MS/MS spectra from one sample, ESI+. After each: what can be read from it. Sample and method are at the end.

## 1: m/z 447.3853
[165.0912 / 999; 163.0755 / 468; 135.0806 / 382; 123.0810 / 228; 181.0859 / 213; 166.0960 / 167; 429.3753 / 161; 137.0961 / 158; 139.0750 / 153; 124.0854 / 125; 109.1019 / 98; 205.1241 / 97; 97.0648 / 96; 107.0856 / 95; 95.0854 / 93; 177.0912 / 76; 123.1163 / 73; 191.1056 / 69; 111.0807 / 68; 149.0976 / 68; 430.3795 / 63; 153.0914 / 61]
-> Ion C29H51O3+, likely [M+H]+ of C29H50O3; structure open. Likely class: Prenol lipids. Confidence 0.86. Observed at 650 s.
Peak formulas, by exact mass: 95.0854 = C7H11+; 97.0648 = C6H9O+; 107.0856 = C8H11+; 111.0807 = C7H11O+; 123.1163 = C9H15+; 135.0806 = C9H11O+; 137.0961 = C9H13O+; 139.0750 = C8H11O2+; 153.0914 = C9H13O2+; 163.0755 = C10H11O2+; 165.0912 = C10H13O2+; 177.0912 = C11H13O2+; 191.1056 = C12H15O2+
Structure candidates for C29H50O3 [M+H]+, most likely first: 30% Tocopherylquinone, CC1=C(C)C(=O)C(CCC(C)(O)CCCC(C)CCCC(C)CCCC(C)C)=C(C)C1=O; 16% Cc1c(O)c(C)c2c(c1CO)OC(C)(CCCC(C)CCCC(C)CCCC(C)C)CC2; 9% CC1=C(C)C2(O)OC(C)(CCCC(C)CCCC(C)CCCC(C)C)CCC2=C(C)C1=O; 9% CC1=C(C)C2=C(CCC(C)(CCCC(C)CCCC(C)CCCC(C)C)O2)C(C)(O)C1=O; 7% CCCCCCCCCCCCCCCCC1(C)CCC2=C(C)C(=O)C(C)=C(C)C2(O)O1; 29% something else

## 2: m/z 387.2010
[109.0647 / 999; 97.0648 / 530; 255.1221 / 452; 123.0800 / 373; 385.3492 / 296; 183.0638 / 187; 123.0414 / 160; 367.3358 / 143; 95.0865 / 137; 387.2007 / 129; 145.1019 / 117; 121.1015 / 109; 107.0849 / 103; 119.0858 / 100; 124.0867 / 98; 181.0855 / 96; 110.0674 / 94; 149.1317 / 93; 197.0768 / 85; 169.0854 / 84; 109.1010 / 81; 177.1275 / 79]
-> Ion formula probably C17H32NaO8+. This scan alone may not settle the call. Confidence 0.60. Observed at 637 s.
Peak formulas, by exact mass: 97.0648 = C6H9O+; 107.0849 = C8H11+; 109.0647 = C7H9O+; 109.1010 = C8H13+; 119.0858 = C9H11+; 121.1015 = C9H13+; 149.1317 = C11H17+; 169.0854 = C9H13O3+; 177.1275 = C12H17O+; 183.0638 = C9H11O4+; 387.2007 = precursor

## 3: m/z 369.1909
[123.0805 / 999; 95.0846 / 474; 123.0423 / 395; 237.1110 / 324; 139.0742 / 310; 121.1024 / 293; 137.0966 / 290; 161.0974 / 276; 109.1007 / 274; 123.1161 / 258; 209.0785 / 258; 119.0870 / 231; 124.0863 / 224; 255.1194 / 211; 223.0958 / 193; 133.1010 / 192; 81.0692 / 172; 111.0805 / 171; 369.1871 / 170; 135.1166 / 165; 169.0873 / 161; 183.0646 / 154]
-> By mass alone: 137.0966 C9H13O+, 135.1166 C10H15+, 133.1010 C10H13+, 123.1161 C9H15+, 111.0805 C7H11O+, 109.1007 C8H13+, 95.0846 C7H11+, 81.0692 C6H9+. Observed at 670 s.

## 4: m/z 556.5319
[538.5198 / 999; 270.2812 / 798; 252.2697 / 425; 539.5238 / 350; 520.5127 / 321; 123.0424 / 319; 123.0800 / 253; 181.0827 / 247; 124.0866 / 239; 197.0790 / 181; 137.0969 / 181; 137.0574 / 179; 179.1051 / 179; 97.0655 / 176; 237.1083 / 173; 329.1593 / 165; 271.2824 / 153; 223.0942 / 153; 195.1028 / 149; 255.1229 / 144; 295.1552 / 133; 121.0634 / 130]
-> Ion formula C34H70NO4+; adduct and structure open. This scan alone may not settle the call. Observed at 637 s.

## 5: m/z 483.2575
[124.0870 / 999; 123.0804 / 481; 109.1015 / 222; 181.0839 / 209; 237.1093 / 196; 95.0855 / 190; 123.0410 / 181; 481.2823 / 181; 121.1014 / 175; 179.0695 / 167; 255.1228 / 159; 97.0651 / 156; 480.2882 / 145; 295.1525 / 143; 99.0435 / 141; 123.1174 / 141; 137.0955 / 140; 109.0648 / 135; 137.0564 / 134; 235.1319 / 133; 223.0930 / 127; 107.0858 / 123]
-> By mass alone: 123.1174 C9H15+, 121.1014 C9H13+, 109.1015 C8H13+, 109.0648 C7H9O+, 107.0858 C8H11+, 97.0651 C6H9O+, 95.0855 C7H11+. Observed at 657 s.

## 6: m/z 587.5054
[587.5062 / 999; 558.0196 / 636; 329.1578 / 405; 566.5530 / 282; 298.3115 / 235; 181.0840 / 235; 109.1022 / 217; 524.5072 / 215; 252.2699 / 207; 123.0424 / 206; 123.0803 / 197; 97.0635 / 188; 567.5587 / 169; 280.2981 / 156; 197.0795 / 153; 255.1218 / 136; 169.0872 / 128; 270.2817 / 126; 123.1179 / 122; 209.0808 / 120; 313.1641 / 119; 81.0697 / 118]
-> By mass alone: 81.0697 C6H9+. Observed at 670 s.

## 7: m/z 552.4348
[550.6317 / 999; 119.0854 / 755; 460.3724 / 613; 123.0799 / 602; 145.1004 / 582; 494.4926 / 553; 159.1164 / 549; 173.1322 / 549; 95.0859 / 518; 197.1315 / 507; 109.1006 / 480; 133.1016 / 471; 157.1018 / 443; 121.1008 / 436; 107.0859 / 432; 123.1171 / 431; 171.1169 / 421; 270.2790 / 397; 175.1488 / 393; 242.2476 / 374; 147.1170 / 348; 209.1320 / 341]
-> By mass alone: 173.1322 C13H17+, 171.1169 C13H15+, 159.1164 C12H15+, 147.1170 C11H15+, 145.1004 C11H13+, 133.1016 C10H13+, 123.1171 C9H15+, 121.1008 C9H13+, 119.0854 C9H11+, 109.1006 C8H13+, 107.0859 C8H11+, 95.0859 C7H11+. Observed at 665 s.

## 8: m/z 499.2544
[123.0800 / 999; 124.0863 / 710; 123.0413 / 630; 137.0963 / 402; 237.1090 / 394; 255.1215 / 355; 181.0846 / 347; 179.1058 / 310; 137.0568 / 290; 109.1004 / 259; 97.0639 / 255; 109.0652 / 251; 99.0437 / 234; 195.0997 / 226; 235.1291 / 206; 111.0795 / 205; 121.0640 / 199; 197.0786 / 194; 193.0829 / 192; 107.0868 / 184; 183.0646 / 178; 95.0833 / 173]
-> Ion formula probably C23H40NaO10+. Confidence 0.56. Observed at 674 s.
Peak formulas, by exact mass: 97.0639 = C6H9O+; 99.0437 = C5H7O2+; 109.0652 = C7H9O+; 109.1004 = C8H13+; 111.0795 = C7H11O+; 121.0640 = C8H9O+; 137.0963 = C9H13O+; 179.1058 = C11H15O2+; 183.0646 = C9H11O4+; 193.0829 = C9H14NaO3+; 235.1291 = C12H20NaO3+

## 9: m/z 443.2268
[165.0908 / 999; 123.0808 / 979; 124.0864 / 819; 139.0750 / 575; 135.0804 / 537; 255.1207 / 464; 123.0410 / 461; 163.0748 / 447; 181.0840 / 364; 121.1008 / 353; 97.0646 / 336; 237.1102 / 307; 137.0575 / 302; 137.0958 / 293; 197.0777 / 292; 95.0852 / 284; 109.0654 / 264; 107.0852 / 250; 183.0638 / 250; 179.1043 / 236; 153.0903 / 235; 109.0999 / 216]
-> Ion formula probably C20H36NaO9+. This scan alone may not settle the call. Confidence 0.57. Observed at 650 s.
Peak formulas, by exact mass: 95.0852 = C7H11+; 97.0646 = C6H9O+; 107.0852 = C8H11+; 109.0654 = C7H9O+; 121.1008 = C9H13+; 135.0804 = C9H11O+; 137.0958 = C9H13O+; 139.0750 = C8H11O2+; 153.0903 = C9H13O2+; 163.0748 = C10H11O2+; 165.0908 = C10H13O2+; 179.1043 = C9H16NaO2+; 183.0638 = C9H11O4+

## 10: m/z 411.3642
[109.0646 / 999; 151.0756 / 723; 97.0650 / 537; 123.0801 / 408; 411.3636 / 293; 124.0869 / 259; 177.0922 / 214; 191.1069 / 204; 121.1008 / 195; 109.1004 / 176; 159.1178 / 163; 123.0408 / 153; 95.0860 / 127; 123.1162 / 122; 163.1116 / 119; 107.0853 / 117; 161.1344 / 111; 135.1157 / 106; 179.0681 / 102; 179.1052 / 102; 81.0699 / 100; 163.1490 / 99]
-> By mass alone: 163.1116 C11H15O+, 151.0756 C9H11O2+, 135.1157 C10H15+, 123.1162 C9H15+, 121.1008 C9H13+, 109.1004 C8H13+, 109.0646 C7H9O+, 107.0853 C8H11+, 97.0650 C6H9O+, 95.0860 C7H11+, 81.0699 C6H9+. Observed at 642 s.

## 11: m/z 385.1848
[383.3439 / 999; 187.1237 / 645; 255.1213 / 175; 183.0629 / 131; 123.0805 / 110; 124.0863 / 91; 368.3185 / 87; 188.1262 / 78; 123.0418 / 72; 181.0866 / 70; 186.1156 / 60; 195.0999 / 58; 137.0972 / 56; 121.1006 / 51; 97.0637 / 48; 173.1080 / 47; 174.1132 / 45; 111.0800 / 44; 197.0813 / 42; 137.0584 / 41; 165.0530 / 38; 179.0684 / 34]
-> By mass alone: 124.0863 C6H10N3+, 121.1006 C9H13+. Observed at 661 s.

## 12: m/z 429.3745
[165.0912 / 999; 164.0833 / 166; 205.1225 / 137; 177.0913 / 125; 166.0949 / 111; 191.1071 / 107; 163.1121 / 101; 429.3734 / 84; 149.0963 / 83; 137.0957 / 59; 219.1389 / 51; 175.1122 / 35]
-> Ion C29H49O2+, likely [M+H]+ of C29H48O2; structure open. Likely class: Prenol lipids. Confidence 0.74. Observed at 654 s.
Peak formulas, by exact mass: 137.0957 = C9H13O+; 149.0963 = C10H13O+; 163.1121 = C11H15O+; 164.0833 = C10H12O2+•; 165.0912 = C10H13O2+; 177.0913 = C11H13O2+; 191.1071 = C12H15O2+; 205.1225 = C13H17O2+; 429.3734 = precursor
Structure candidates for C29H48O2 [M+H]+, most likely first: 30% C=C(C)CCCC(C)CCCC(C)CCCC1(C)CCc2c(C)c(O)c(C)c(C)c2O1; 3% C=C(C)C(CCC(C)CCCC(C)C)CCC1(C)CCc2c(C)c(O)c(C)c(C)c2O1; 67% something else

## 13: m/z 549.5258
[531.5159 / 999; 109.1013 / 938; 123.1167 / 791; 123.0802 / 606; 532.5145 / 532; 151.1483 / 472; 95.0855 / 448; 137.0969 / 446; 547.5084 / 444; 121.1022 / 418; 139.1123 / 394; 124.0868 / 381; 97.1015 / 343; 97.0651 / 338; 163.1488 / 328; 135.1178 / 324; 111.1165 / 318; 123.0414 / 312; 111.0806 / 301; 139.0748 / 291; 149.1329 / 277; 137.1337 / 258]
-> Losses from the precursor: H2O to 531.5159. By mass alone: 151.1483 C11H19+, 149.1329 C11H17+, 139.1123 C9H15O+, 123.1167 C9H15+, 111.1165 C8H15+, 111.0806 C7H11O+, 109.1013 C8H13+, 97.1015 C7H13+, 97.0651 C6H9O+, 95.0855 C7H11+. Observed at 654 s.

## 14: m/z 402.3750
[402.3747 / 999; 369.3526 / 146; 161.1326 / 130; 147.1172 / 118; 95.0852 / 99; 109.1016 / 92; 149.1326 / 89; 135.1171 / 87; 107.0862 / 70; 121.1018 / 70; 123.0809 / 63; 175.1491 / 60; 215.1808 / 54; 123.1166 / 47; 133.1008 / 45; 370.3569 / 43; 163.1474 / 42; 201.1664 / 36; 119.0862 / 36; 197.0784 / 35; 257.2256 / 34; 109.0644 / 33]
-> Ion formula C27H48NO+; adduct and structure open. Confidence 0.99. Observed at 640 s.
Peak formulas, by exact mass: 95.0852 = C7H11+; 107.0862 = C8H11+; 109.0644 = C7H9O+; 109.1016 = C8H13+; 119.0862 = C9H11+; 121.1018 = C9H13+; 123.1166 = C9H15+; 133.1008 = C10H13+; 135.1171 = C10H15+; 147.1172 = C11H15+; 149.1326 = C11H17+; 161.1326 = C12H17+; 163.1474 = C12H19+; 257.2256 = C19H29+; 402.3747 = precursor

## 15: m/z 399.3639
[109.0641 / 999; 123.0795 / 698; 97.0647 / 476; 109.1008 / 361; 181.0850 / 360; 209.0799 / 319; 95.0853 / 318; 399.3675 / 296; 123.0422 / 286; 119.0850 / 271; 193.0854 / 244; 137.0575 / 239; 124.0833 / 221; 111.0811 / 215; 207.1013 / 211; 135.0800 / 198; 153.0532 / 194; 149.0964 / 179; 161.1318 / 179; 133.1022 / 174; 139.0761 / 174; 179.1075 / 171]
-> Ion C28H47O+, likely [M+H]+ of C28H46O; structure open. Likely class: Steroids and steroid derivatives. This scan alone may not settle the call. Confidence 0.87. Observed at 655 s.
Peak formulas, by exact mass: 95.0853 = C7H11+; 97.0647 = C6H9O+; 109.0641 = C7H9O+; 109.1008 = C8H13+; 111.0811 = C7H11O+; 119.0850 = C9H11+; 135.0800 = C9H11O+; 149.0964 = C10H13O+; 161.1318 = C12H17+
Structure candidates for C28H46O [M+H]+, most likely first: 9% campest-4-en-3-one, CC(C)C(C)CCC(C)C1CCC2C3CCC4=CC(=O)CCC4(C)C3CCC12C; 7% C=C1CCC(O)CC1=CC=C1CCCC2(C)C1CC(C)C2C(C)CCCC(C)C; 5% 22-Dihydroergocalciferol, C=C1CCC(O)CC1=CC=C1CCCC2(C)C1CCC2C(C)CCC(C)C(C)C; 3% CC(C)CCCC(C)C1CCC2C3CC(C)C4=CC(=O)CCC4(C)C3CCC12C; 3% CC(C)CCCC(C)C1CCC2C3C(C)CC4=CC(=O)CCC4(C)C3CCC12C; 73% something else

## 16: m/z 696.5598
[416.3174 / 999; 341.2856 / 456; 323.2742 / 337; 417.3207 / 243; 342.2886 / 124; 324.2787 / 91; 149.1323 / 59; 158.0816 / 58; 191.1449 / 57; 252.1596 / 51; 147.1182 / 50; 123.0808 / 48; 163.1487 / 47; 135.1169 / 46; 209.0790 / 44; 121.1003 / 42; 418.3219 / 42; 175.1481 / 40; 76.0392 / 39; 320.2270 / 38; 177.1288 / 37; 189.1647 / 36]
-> Ion formula C44H74NO5+; adduct and structure open. Observed at 666 s.

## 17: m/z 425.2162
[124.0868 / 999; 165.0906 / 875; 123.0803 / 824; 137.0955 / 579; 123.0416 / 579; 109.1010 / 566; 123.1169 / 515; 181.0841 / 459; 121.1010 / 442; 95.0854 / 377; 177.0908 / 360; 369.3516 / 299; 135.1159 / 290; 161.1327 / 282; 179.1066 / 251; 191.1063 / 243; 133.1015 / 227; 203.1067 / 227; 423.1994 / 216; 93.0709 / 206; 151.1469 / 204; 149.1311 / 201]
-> By mass alone: 161.1327 C12H17+, 151.1469 C11H19+, 135.1159 C10H15+, 133.1015 C10H13+, 123.1169 C9H15+, 121.1010 C9H13+, 109.1010 C8H13+, 95.0854 C7H11+. Observed at 652 s.

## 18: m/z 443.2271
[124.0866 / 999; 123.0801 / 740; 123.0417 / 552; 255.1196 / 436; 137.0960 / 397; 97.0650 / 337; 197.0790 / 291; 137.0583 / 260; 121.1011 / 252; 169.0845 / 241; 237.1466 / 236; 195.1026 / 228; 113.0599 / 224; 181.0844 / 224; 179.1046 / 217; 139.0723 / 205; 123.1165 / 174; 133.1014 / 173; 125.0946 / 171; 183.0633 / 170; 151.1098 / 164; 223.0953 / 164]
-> By mass alone: 137.0960 C9H13O+, 133.1014 C10H13+, 124.0866 C6H10N3+, 123.1165 C9H15+, 121.1011 C9H13+, 113.0599 C6H9O2+, 97.0650 C6H9O+. Observed at 681 s.

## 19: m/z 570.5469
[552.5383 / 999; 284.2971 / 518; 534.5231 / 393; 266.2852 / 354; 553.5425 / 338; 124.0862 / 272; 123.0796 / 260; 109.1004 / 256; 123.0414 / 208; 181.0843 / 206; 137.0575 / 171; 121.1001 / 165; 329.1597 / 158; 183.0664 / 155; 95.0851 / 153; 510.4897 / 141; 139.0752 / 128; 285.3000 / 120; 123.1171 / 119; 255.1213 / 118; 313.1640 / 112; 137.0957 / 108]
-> Ion formula probably C35H72NO4+. Observed at 660 s.

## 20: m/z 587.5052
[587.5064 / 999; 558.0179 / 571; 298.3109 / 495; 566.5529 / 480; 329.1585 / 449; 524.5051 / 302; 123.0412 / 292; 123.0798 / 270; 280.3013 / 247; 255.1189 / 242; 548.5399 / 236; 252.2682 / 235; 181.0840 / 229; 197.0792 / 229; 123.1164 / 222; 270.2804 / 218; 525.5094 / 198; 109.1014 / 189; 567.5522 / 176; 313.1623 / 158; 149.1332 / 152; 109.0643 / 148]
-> By mass alone: 123.1164 C9H15+, 109.1014 C8H13+. Observed at 672 s.

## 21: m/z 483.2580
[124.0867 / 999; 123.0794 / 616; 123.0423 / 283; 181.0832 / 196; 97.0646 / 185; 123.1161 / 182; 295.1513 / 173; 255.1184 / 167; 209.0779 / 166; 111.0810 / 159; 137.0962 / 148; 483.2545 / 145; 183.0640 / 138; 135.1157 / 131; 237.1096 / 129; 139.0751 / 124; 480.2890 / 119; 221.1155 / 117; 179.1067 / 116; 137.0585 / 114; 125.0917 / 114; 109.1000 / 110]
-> By mass alone: 137.0962 C9H13O+, 135.1157 C10H15+, 123.1161 C9H15+, 111.0810 C7H11O+, 97.0646 C6H9O+. Observed at 662 s.

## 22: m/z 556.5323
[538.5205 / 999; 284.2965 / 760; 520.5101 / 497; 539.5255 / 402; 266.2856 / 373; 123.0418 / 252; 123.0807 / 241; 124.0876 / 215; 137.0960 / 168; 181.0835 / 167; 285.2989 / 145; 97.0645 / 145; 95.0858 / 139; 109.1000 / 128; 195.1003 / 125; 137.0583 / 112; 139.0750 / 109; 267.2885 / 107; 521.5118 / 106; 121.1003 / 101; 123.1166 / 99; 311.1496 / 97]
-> A weak lead: Cer 34:0;O3, C34H69NO4, [M+H]+. Confidence 0.56. Observed at 645 s.
Peak formulas, by exact mass: 95.0858 = C7H11+; 97.0645 = C6H9O+; 109.1000 = C8H13+; 121.1003 = C9H13+; 123.1166 = C9H15+; 137.0960 = C9H13O+; 139.0750 = C8H11O2+; 520.5101 = C34H66NO2+ (2 H2O lost); 538.5205 = C34H68NO3+ (H2O lost)

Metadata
Study organism: Homo sapiens
MS platform: maXis
Preparation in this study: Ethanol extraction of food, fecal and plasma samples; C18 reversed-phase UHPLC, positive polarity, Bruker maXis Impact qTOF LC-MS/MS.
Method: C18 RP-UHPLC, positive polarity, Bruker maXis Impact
Extract: ethanol
Dataset: CIAO C18-LC-MS/MS Positive Polarity
Keywords: fecal, plasma, food
